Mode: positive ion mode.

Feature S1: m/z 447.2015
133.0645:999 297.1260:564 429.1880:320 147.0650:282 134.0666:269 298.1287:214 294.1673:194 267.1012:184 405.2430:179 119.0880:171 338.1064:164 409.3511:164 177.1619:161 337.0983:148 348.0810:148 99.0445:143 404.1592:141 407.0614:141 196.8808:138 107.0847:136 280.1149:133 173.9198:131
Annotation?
Formula candidates: C25H27N4O4+ (65% of fragment height). If right, neutral C25H26N4O4, [M+H]+. Assuming C25H27N4O4+: assigned ions: 429.1880 C25H25N4O3+, 404.1592 C23H22N3O4+, 337.0983 C22H13N2O2+, 297.1260 C22H17O+, 267.1012 C17H15O3+, 133.0645 C9H9O+, 107.0847 C8H11+, 99.0445 C5H7O2+. RT 273 s.

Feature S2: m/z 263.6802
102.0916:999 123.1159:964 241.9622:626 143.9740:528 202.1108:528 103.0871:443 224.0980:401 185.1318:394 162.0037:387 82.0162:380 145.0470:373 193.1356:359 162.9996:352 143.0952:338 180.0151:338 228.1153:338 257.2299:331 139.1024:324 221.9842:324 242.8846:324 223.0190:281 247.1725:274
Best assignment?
Unknown. RT 162 s.

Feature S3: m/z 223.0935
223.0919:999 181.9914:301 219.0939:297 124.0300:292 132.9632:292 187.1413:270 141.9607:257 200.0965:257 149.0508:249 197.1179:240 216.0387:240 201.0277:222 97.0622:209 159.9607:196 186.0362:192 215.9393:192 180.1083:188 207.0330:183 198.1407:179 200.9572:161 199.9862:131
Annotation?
Best ion formula, uncertain: C10H16NaO4+. This ion alone may not settle the call. Some main peaks are unassigned, so the spectrum may be mixed. RT 220 s.

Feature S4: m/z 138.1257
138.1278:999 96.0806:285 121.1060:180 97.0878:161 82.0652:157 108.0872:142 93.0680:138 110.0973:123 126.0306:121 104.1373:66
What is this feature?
Losses from the precursor: H2S to 104.1373, C2H7N to 93.0680. Fragments with one fitting formula: 96.0806 C6H10N+. RT 290 s.

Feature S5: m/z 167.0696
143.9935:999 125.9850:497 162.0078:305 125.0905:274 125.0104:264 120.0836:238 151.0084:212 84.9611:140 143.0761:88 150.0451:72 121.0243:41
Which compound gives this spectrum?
Best ion formula, uncertain: C9H11O3+. This spectrum alone may not be enough to confirm it. Some main peaks are unassigned, so the spectrum may be mixed. RT 313 s.

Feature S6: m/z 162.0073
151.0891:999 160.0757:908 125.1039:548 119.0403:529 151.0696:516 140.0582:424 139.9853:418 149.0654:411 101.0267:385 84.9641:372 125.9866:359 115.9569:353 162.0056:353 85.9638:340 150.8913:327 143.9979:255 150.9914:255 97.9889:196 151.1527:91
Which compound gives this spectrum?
Losses from the precursor: H2O to 143.9979, 2 H2O to 125.9866. RT 225 s.

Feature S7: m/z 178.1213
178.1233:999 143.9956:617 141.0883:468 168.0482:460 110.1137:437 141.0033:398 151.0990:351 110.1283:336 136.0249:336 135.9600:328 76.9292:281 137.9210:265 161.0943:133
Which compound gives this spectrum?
Best ion formula, uncertain: C11H16NO+. A better scan would help confirm this. Some main peaks are unassigned, so the spectrum may be mixed. RT 296 s.

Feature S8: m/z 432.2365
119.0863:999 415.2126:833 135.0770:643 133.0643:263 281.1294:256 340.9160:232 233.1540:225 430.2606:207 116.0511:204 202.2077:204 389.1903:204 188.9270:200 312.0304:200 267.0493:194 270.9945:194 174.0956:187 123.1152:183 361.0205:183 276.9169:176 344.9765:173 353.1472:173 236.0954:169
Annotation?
Best ion formula, uncertain: C24H34NO6+. Some main peaks are unassigned, so the spectrum may be mixed. RT 324 s.

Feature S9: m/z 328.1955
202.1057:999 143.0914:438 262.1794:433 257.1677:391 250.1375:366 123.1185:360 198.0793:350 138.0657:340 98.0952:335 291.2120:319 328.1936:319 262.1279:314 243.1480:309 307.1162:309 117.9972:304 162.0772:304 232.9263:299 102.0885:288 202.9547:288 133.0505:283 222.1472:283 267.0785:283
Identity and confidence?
Fragments with one fitting formula: 143.0914 C5H11N4O+, 98.0952 C6H12N+. RT 179 s.

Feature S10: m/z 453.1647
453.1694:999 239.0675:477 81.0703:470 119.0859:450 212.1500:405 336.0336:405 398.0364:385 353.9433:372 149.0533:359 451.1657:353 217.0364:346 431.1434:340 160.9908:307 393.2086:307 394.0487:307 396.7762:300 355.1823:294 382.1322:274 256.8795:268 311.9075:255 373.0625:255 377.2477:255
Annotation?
Best ion formula, uncertain: C24H30KO6+. This ion alone may not settle the call. Some main peaks are unassigned, so the spectrum may be mixed. RT 324 s.

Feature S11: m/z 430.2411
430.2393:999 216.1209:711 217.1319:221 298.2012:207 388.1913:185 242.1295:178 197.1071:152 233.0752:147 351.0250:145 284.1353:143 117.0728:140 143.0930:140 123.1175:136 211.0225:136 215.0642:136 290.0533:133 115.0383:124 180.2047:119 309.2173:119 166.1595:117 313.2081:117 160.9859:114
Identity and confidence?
Losses from the precursor: C5H8O4 to 298.2012. Fragments with one fitting formula: 166.1595 C11H20N+, 123.1175 C9H15+, 115.0383 C5H7O3+. RT 191 s.

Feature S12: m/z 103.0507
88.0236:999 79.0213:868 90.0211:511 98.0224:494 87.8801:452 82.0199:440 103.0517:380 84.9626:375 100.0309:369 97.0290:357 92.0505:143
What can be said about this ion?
Best ion formula, uncertain: C3H7N2O2+. A better scan would help confirm this. Some main peaks are unassigned, so the spectrum may be mixed. RT 224 s.

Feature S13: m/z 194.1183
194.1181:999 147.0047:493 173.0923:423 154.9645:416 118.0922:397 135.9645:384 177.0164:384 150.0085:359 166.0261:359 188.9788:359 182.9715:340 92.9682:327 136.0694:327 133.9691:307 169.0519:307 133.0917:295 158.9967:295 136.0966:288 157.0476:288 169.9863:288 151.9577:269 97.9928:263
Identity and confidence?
Best ion formula, uncertain: C11H16NO2+. A better scan would help confirm this. Some main peaks are unassigned, so the spectrum may be mixed. RT 138 s.

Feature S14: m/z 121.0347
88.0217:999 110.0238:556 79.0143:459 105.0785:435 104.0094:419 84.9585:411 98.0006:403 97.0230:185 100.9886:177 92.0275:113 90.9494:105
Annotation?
Losses from the precursor: NH3 to 104.0094. RT 110 s.

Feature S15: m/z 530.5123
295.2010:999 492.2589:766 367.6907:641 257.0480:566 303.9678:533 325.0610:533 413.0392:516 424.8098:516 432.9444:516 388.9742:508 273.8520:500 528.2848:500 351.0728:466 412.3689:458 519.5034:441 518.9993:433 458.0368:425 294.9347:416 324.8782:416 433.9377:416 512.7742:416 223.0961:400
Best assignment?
Best ion formula, uncertain: C32H68NO4+. Some main peaks are unassigned, so the spectrum may be mixed. RT 282 s.

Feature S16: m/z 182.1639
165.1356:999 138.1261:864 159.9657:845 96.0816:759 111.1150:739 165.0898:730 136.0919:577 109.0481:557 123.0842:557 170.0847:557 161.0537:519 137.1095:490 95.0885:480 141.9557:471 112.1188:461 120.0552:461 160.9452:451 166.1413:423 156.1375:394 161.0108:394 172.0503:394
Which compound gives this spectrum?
Best ion formula, uncertain: C10H20N3+. This ion alone may not settle the call. Some main peaks are unassigned, so the spectrum may be mixed. RT 265 s.

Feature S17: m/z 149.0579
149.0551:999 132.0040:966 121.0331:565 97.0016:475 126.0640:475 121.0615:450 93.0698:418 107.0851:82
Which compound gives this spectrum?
Fragments with one fitting formula: 93.0698 C7H9+. RT 207 s.

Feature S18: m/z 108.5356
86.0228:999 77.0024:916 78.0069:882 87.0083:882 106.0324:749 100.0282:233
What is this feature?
No annotation. RT 275 s.

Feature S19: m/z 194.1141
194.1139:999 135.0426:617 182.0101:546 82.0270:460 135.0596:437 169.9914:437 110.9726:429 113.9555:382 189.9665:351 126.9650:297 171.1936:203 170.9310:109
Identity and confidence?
Best ion formula, uncertain: C9H17NNaO2+. RT 194 s.

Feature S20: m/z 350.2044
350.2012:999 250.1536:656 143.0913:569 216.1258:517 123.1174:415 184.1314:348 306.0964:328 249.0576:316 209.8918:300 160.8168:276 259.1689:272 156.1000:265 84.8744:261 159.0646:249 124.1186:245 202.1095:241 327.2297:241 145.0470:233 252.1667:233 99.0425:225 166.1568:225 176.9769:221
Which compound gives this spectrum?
Fragments with one fitting formula: 143.0913 C5H11N4O+, 123.1174 C9H15+. RT 176 s.

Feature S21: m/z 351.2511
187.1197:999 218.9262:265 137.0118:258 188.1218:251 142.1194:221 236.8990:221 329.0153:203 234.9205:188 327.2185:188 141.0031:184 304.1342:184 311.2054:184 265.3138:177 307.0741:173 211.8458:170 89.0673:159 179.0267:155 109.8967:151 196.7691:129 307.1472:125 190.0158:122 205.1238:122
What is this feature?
Composition C20H32N4Na+; not identified further. This ion alone may not settle the call. Some main peaks are unassigned, so the spectrum may be mixed. RT 266 s.

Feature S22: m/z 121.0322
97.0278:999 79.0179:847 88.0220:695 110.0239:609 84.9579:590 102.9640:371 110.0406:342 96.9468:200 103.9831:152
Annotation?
Not annotated. RT 131 s.

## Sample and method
Organism: Homo sapiens
Acquired on: maXis
Preparation in this study: Moist swabs (50% ethanol) extracted in ethanol-water 1:1; reverse phase C18 LC, positive electrospray on a maXis Impact HD QTOF; amitriptyline as internal standard.
Sample: extract: ethanol-water (1:1); method: C18 reverse phase, ESI positive, maXis Impact HD; material: skin swab, pinky finger
Dataset: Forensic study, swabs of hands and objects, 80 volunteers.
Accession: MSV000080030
